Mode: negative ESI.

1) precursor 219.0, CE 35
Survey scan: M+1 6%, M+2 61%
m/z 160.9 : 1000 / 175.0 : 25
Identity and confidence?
Ion formula probably C8H5Cl2O3-. This scan alone may not settle the call. It comes off at 1.9 min.

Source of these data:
Listed for the study as a whole: Jatropha curcas, blank sample
Instrument: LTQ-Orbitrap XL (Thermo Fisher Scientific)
Sample metadata: isolate: KDRI2022_SE15_JC0004; dev stage: stage 4; tissue: fruit
Study: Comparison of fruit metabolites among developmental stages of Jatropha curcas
